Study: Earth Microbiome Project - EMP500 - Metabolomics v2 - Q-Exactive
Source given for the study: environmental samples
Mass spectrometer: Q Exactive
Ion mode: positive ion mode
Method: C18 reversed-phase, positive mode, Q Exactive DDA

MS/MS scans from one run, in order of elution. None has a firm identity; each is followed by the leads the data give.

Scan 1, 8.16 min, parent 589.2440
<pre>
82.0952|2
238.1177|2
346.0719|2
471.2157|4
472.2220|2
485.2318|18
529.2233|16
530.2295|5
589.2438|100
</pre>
Ion formula probably C35H33N4O5+.

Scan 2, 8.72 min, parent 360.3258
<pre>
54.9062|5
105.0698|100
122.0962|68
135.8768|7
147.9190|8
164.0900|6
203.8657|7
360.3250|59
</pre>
[M+H]+ of C24H41NO; a weak lead is C16 0 N-Acyl 2-phenylethylamine, CCCCCCCCCCCCCCCC(=O)NCCc1ccccc1 or something close to it. Estimated probability 0.51.
Fragment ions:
  m/z 360.3250 C24H42NO+ precursor
  m/z 122.0962 C8H12N+
  m/z 105.0698 C8H9+
Ranked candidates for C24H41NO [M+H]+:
  C16 0 N-Acyl 2-phenylethylamine, CCCCCCCCCCCCCCCC(=O)NCCc1ccccc1, p=0.51
  N-[(4-methylphenyl)methyl]hexadecanamide, CCCCCCCCCCCCCCCC(=O)NCc1ccc(C)cc1, p=0.06
  something else, p=0.43

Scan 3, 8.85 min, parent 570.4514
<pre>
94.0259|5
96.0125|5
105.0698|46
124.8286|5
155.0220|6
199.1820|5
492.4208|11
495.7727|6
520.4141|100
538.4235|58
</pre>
Ion formula probably C36H60NO4+. Estimated probability 0.55.
Fragment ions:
  m/z 538.4235 C35H56NO3+ loss of CH4O
  m/z 520.4141 C35H54NO2+ loss of CH6O2
  m/z 492.4208 C34H54NO+ loss of C2H6O3
  m/z 105.0698 C8H9+

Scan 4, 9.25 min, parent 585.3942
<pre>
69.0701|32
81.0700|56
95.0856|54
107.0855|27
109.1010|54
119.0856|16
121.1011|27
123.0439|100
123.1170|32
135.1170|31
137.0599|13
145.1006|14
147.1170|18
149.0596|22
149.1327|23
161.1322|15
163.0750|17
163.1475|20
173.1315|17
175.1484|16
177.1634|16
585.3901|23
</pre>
Candidate ion formulas, none certain: C39H53O4+ 0.71. The first would be C39H52O4 as [M+H]+. Under C39H53O4+: fragments: 177.1634 C13H21+, 175.1484 C13H19+, 173.1315 C13H17+, 163.1475 C12H19+, 163.0750 C10H11O2+, 161.1322 C12H17+, 149.1327 C11H17+, 149.0596 C9H9O2+, 147.1170 C11H15+, 145.1006 C11H13+, 137.0599 C8H9O2+, 135.1170 C10H15+, 123.1170 C9H15+, 123.0439 C7H7O2+, 121.1011 C9H13+, 119.0856 C9H11+, 109.1010 C8H13+, 107.0855 C8H11+, 95.0856 C7H11+, 81.0700 C6H9+, 69.0701 C5H9+.

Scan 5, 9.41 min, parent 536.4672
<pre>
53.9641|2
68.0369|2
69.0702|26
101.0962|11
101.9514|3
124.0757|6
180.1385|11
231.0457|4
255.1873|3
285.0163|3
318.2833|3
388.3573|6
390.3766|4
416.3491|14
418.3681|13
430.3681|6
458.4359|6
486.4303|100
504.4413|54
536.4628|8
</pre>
Ion formula probably C33H62NO4+. Estimated probability 0.55.
Fragment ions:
  m/z 536.4628 C33H62NO4+ precursor
  m/z 504.4413 C32H58NO3+ loss of CH4O
  m/z 486.4303 C32H56NO2+ loss of CH6O2
  m/z 458.4359 C31H56NO+ loss of C2H6O3
  m/z 418.3681 C27H48NO2+
  m/z 388.3573 C26H46NO+
  m/z 180.1385 C11H18NO+
  m/z 124.0757 C7H10NO+
  m/z 101.0962 C6H13O+
  m/z 69.0702 C5H9+

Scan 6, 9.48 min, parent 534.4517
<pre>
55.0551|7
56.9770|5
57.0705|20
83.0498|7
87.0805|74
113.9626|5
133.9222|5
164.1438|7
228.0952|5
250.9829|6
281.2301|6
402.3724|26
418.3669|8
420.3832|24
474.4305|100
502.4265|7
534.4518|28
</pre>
Ion formula probably C33H60NO4+. Estimated probability 0.80.
Fragment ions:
  m/z 534.4518 C33H60NO4+ precursor
  m/z 502.4265 C32H56NO3+ loss of CH4O
  m/z 474.4305 C31H56NO2+ loss of C2H4O2
  m/z 420.3832 C27H50NO2+
  m/z 418.3669 C27H48NO2+
  m/z 402.3724 C27H48NO+
  m/z 164.1438 C11H18N+
  m/z 87.0805 C5H11O+
  m/z 83.0498 C5H7O+
  m/z 57.0705 C4H9+
  m/z 55.0551 C4H7+

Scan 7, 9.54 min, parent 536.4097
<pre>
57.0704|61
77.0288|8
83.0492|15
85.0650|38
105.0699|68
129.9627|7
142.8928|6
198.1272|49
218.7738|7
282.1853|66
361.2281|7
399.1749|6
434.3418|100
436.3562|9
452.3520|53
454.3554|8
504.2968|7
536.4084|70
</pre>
Ion formula probably C35H54NO3+. Estimated probability 0.82.
Fragment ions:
  m/z 536.4084 C35H54NO3+ precursor
  m/z 452.3520 C30H46NO2+ loss of C5H8O
  m/z 436.3562 C30H46NO+
  m/z 434.3418 C30H44NO+
  m/z 282.1853 C19H24NO+
  m/z 198.1272 C14H16N+
  m/z 105.0699 C8H9+
  m/z 85.0650 C5H9O+
  m/z 83.0492 C5H7O+
  m/z 57.0704 C4H9+

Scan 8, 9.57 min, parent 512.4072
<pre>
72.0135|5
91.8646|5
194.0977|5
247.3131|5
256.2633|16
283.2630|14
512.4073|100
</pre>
Ion formula probably C31H55NNaO3+. This ion alone may not settle the call. Estimated probability 0.69.
Fragment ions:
  m/z 512.4073 C31H55NNaO3+ precursor
  m/z 283.2630 C18H35O2+
  m/z 256.2633 C16H34NO+

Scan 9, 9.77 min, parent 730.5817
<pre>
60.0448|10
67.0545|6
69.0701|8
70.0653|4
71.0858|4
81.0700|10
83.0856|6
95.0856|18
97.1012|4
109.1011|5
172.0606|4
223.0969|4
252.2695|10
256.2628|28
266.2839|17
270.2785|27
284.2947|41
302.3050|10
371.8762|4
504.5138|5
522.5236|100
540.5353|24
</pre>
Ion formula probably C41H80NO9+. Estimated probability 0.60.
Fragment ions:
  m/z 540.5353 C34H70NO3+
  m/z 522.5236 C34H68NO2+
  m/z 504.5138 C34H66NO+
  m/z 302.3050 C18H40NO2+
  m/z 284.2947 C18H38NO+
  m/z 270.2785 C17H36NO+
  m/z 266.2839 C18H36N+
  m/z 256.2628 C16H34NO+
  m/z 223.0969 C12H15O4+
  m/z 109.1011 C8H13+
  m/z 97.1012 C7H13+
  m/z 95.0856 C7H11+
  m/z 83.0856 C6H11+
  m/z 81.0700 C6H9+
  m/z 70.0653 C4H8N+
  m/z 69.0701 C5H9+
  m/z 67.0545 C5H7+
  m/z 60.0448 C2H6NO+

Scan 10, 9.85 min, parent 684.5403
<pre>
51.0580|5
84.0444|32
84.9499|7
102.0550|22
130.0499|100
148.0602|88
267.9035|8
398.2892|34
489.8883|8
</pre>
Low-mass fragments fit 130.0499 C5H8NO3+, 102.0550 C4H8NO2+, 84.0444 C4H6NO+. Commonly read as 84.0444 (glutamate or glutamine fragment), though other structures fit.

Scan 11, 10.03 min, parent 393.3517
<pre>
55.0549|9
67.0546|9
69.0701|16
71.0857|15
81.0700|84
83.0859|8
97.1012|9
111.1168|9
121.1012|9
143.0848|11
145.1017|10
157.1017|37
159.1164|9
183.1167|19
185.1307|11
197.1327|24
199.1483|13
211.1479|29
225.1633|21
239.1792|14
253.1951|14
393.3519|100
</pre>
C29H45+; most likely C29H48O2 as [M+H-2H2O]+. No structure assigned. Estimated probability 0.76.
Fragment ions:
  m/z 393.3519 C29H45+ precursor
  m/z 253.1951 C19H25+
  m/z 239.1792 C18H23+
  m/z 225.1633 C17H21+
  m/z 211.1479 C16H19+
  m/z 199.1483 C15H19+
  m/z 197.1327 C15H17+
  m/z 183.1167 C14H15+
  m/z 159.1164 C12H15+
  m/z 157.1017 C12H13+
  m/z 145.1017 C11H13+
  m/z 143.0848 C11H11+
  m/z 121.1012 C9H13+
  m/z 111.1168 C8H15+
  m/z 97.1012 C7H13+
  m/z 83.0859 C6H11+
  m/z 81.0700 C6H9+
  m/z 71.0857 C5H11+
  m/z 69.0701 C5H9+
  m/z 67.0546 C5H7+
  m/z 55.0549 C4H7+

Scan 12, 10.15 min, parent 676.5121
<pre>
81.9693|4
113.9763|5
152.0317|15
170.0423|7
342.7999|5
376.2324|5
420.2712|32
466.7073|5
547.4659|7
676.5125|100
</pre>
C38H71NNaO7+; most likely C38H71NO7 as [M+Na]+. No structure assigned. Class: Carboxylic acids and derivatives. This ion alone may not settle the call. Estimated probability 0.89.
Fragment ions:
  m/z 676.5125 C38H71NNaO7+ precursor
  m/z 420.2712 C22H39NNaO5+
  m/z 376.2324 C18H34NO7+
  m/z 170.0423 C5H9NNaO4+
  m/z 152.0317 C5H7NNaO3+
